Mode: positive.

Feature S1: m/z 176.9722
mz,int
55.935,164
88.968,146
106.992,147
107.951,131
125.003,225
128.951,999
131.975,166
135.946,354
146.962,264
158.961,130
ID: Reads as inorganic or metal-containing ion. (p = 0.80). Eluted at 5 s.

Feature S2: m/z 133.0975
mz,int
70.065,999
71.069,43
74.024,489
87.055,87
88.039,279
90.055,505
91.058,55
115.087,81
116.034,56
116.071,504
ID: Likely Ornithine, NCCCC(N)C(=O)O (C5H12N2O2, [M+H]+). (p = 0.75). Eluted at 14 s.
Chance of each structure for C5H12N2O2 [M+H]+: Ornithine, NCCCC(N)C(=O)O, p=0.75; something else, p=0.25
Peak assignments: 70.065 C4H8N+ loss of CH5NO2; 74.024 C2H4NO2+ loss of C3H9N; 87.055 C3H7N2O+ loss of C2H6O; 88.039 C3H6NO2+ loss of C2H7N; 90.055 C3H8NO2+ loss of C2H5N; 115.087 C5H11N2O+ loss of H2O; 116.071 C5H10NO2+ loss of NH3

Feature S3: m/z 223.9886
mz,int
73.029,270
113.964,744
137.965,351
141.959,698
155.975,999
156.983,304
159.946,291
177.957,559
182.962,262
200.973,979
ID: Reads as inorganic or metal-containing ion. (p = 0.80). Eluted at 5 s.

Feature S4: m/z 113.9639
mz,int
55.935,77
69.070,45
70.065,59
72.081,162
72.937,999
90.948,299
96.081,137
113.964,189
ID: Likely iron adduct ion: FeC2H4NO+. (p = 0.97). Eluted at 6 s.

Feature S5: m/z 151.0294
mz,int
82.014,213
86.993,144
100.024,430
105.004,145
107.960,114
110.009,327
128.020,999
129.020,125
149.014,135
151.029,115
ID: No annotation. Eluted at 4 s.

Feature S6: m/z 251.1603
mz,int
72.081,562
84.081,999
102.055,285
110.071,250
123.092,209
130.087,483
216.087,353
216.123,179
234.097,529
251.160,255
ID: C10H23N2O5+; most likely C10H22N2O5 as [M+H]+. No structure assigned. (p = 0.84). Eluted at 15 s.
Chance of each structure for C10H22N2O5 [M+H]+: NCCCCNCC(=O)C(O)C(O)C(O)CO (in silico), p=0.06; NCCCCNCC1(O)OCC(O)C(O)C1O (in silico), p=0.05; something else, p=0.89
Peak assignments: 72.081 C4H10N+; 84.081 C5H10N+; 102.055 C4H8NO2+; 123.092 C7H11N2+; 130.087 C6H12NO2+; 216.123 C10H18NO4+ loss of H2O + NH3; 251.160 C10H23N2O5+ precursor

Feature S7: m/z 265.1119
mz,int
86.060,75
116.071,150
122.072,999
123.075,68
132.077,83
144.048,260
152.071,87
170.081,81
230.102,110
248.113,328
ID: Ion formula C12H17N4OS+; adduct and structure open. This scan alone may not settle the call. (p = 0.98). Eluted at 15 s.
Peak assignments: 86.060 C4H8NO+; 122.072 C6H8N3+; 144.048 C6H10NOS+

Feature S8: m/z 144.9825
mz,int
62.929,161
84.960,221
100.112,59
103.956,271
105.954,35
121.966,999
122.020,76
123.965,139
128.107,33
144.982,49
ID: Reads as inorganic or metal-containing ion. (p = 0.80). Eluted at 4 s.

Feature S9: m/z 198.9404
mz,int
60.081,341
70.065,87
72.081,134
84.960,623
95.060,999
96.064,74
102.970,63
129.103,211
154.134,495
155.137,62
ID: Unknown. Eluted at 13 s.

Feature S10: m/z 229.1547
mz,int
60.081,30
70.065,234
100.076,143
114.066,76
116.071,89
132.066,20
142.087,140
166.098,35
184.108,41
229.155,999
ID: Tentatively Tmap, CC(C(=O)N1CCCC1C(=O)[O-])[N+](C)(C)C (C11H21N2O3, [M]+). (p = 0.64). Eluted at 16 s.
Chance of each structure for C11H20N2O3 [M]+: Tmap, CC(C(=O)N1CCCC1C(=O)[O-])[N+](C)(C)C, p=0.64; something else, p=0.36
Peak assignments: 60.081 C3H10N+; 70.065 C4H8N+; 100.076 C5H10NO+; 116.071 C5H10NO2+; 132.066 C5H10NO3+ loss of C6H11N; 142.087 C7H12NO2+ loss of C4H9NO; 229.155 C11H21N2O3+ precursor

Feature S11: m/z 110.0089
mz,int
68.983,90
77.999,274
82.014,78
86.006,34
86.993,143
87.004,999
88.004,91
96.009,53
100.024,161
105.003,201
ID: Likely magnesium adduct ion: MgC3H4NO2+. (p = 0.94). Eluted at 5 s.

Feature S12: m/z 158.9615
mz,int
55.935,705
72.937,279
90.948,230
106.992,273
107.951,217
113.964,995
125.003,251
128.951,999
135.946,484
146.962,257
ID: Reads as inorganic or metal-containing ion. (p = 0.80). Eluted at 2 s.

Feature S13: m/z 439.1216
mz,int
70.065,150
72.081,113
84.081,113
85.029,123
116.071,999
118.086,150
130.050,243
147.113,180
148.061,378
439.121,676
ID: Candidate ion formulas, none certain: C16H19N6O9+ (score 0.52, explains 100%). If right, neutral C16H18N6O9, [M+H]+. Assuming C16H19N6O9+: fragments: 148.061 C5H10NO4+, 130.050 C5H8NO3+, 118.086 C5H12NO2+, 116.071 C5H10NO2+, 85.029 C4H5O2+, 84.081 C5H10N+, 72.081 C4H10N+, 70.065 C4H8N+. Eluted at 17 s.

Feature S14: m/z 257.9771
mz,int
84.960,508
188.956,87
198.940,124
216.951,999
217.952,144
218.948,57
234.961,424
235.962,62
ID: Reads as inorganic or metal-containing ion. (p = 0.80). Eluted at 12 s.

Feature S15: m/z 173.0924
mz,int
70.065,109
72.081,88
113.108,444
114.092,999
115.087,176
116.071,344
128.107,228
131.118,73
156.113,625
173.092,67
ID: C7H13N2O3+; most likely C7H12N2O3 as [M+H]+. No structure assigned. (p = 0.72). Eluted at 19 s.
Peak assignments: 70.065 C4H8N+; 72.081 C4H10N+; 114.092 C6H12NO+ loss of CHNO2; 115.087 C5H11N2O+ loss of C2H2O2; 116.071 C5H10NO2+ loss of C2H3NO; 173.092 C7H13N2O3+ precursor

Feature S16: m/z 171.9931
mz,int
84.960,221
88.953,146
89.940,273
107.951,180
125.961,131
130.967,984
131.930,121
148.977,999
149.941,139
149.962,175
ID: Reads as inorganic or metal-containing ion. (p = 0.80). Eluted at 11 s.

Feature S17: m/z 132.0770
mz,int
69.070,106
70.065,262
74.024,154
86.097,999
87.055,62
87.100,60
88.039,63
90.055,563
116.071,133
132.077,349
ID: Likely Creatine, CN(CC(=O)O)C(=N)N (C4H9N3O2, [M+H]+). Eluted at 16 s.

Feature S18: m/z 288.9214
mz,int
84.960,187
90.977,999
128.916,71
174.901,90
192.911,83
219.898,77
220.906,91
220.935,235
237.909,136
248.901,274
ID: Reads as inorganic or metal-containing ion. (p = 0.80). Eluted at 5 s.

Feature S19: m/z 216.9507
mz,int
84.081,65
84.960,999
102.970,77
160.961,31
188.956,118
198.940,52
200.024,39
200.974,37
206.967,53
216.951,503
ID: Reads as inorganic or metal-containing ion. (p = 0.80). Eluted at 12 s.

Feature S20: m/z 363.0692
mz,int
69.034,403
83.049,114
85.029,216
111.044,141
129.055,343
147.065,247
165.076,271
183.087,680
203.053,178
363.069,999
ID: C12H20KO10+; most likely C12H20O10 as [M+K]+. No structure assigned. This ion alone may not settle the call. (p = 0.83). Eluted at 17 s.
Peak assignments: 69.034 C4H5O+; 83.049 C5H7O+; 85.029 C4H5O2+; 111.044 C6H7O2+; 129.055 C6H9O3+; 147.065 C6H11O4+; 165.076 C6H13O5+; 183.087 C6H15O6+; 363.069 C12H20KO10+ precursor

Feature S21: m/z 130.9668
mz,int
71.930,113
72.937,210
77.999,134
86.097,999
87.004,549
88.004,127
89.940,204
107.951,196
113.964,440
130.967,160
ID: Likely iron adduct ion: FeC2H5NO2+. This scan alone may not settle the call. (p = 0.95). Eluted at 3 s.

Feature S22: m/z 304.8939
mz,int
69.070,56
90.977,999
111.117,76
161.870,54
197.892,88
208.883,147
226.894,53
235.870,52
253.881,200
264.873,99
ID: Reads as inorganic or metal-containing ion. (p = 0.80). Eluted at 7 s.

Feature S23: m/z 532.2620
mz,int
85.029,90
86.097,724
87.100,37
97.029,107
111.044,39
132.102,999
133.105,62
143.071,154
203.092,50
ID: Candidate ion formulas, none certain: C21H42NO14+ (score 0.19, explains 87%). By mass alone: 143.071 C7H11O3+, 132.102 C6H14NO2+, 97.029 C5H5O2+, 86.097 C5H12N+, 85.029 C4H5O2+. Eluted at 22 s.

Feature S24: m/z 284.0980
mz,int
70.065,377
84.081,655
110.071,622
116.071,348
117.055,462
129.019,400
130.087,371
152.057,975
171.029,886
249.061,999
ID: Tentative composition C10H14N5O5+. This scan alone may not settle the call. (p = 0.73). Eluted at 21 s.
Peak assignments: 70.065 C4H8N+; 84.081 C5H10N+; 110.071 C5H8N3+; 116.071 C5H10NO2+; 117.055 C5H9O3+; 129.019 C5H5O4+; 130.087 C6H12NO2+; 152.057 C5H6N5O+; 171.029 C7H7O5+

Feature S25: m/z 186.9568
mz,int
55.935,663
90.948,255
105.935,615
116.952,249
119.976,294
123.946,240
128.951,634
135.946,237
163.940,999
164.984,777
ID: Reads as inorganic or metal-containing ion. (p = 0.80). Eluted at 7 s.

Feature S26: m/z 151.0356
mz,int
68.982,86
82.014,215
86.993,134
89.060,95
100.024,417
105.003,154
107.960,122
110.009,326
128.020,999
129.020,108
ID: Likely magnesium adduct ion: MgC5H7N2O2+. (p = 0.79). Eluted at 6 s.

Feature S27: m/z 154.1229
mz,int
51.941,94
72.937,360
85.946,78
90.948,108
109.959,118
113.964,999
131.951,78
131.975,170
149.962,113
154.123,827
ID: Reads as inorganic or metal-containing ion. (p = 0.80). Eluted at 9 s.

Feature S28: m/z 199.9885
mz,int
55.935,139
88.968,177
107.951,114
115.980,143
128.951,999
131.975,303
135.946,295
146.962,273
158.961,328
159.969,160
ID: Reads as inorganic or metal-containing ion. (p = 0.80). Eluted at 6 s.

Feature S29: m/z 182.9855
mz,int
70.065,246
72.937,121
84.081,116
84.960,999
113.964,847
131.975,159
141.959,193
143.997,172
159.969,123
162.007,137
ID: Reads as inorganic or metal-containing ion. This scan alone may not settle the call. (p = 0.78). Eluted at 13 s.

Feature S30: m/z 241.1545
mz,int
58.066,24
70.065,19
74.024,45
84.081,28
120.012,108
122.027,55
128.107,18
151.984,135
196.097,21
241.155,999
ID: Ion formula C12H21N2O3+; adduct and structure open. This scan alone may not settle the call. Eluted at 21 s.

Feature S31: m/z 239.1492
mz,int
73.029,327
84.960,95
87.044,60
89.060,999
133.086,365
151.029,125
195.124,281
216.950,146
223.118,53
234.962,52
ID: Likely pentaethylene glycol, OCCOCCOCCOCCOCCO (C10H22O6, [M+H]+). Likely class: Organooxygen compounds. (p = 0.71). Eluted at 7 s.
Chance of each structure for C10H22O6 [M+H]+: pentaethylene glycol, OCCOCCOCCOCCOCCO, p=0.71; something else, p=0.29
Peak assignments: 73.029 C3H5O2+; 87.044 C4H7O2+; 89.060 C4H9O2+ (*CCOCCO); 133.086 C6H13O3+ (*CCOCCOCCO); 195.124 C8H19O5+ loss of C2H4O; 223.118 C9H19O6+ loss of CH4

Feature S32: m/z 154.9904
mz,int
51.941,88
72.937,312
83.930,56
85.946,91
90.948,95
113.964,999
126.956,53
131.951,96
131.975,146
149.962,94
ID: Reads as inorganic or metal-containing ion. (p = 0.80). Eluted at 9 s.

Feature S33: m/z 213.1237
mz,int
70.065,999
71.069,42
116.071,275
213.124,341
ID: Likely Pro-Pro, O=C(O)C1CCCN1C(=O)C1CCCN1 or a close isomer (C10H16N2O3, [M+H]+). Likely class: Carboxylic acids and derivatives. (p = 0.74). Eluted at 20 s.
Chance of each structure for C10H16N2O3 [M+H]+: Pro-Pro, O=C(O)C1CCCN1C(=O)C1CCCN1, p=0.74; something else, p=0.26
Peak assignments: 70.065 C4H8N+; 116.071 C5H10NO2+ loss of C5H7NO; 213.124 C10H17N2O3+ precursor

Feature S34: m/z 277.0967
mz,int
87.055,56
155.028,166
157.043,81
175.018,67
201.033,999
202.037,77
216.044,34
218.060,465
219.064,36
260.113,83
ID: Candidate ion formulas, none certain: C9H17N4O4S+ (score 0.84, explains 79%). If right, neutral C9H16N4O4S, [M+H]+. Assuming C9H17N4O4S+: fragment formulas: 218.060 C7H12N3O3S+, 201.033 C7H9N2O3S+, 175.018 C5H7N2O3S+, 157.043 C6H9N2OS+, 155.028 C6H7N2OS+, 87.055 C3H7N2O+. Eluted at 17 s.

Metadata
Source: Homo sapiens
Mass spectrometer: Q Exactive
Study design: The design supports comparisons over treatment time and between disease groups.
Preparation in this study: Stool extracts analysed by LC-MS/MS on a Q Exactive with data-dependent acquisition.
Sample metadata: material: feces; time: week 14; clinical group: Crohn's disease
Title: Untargeted Metabolomics Samples UCSD
Tags: untargeted metabolomics, LCMS
MassIVE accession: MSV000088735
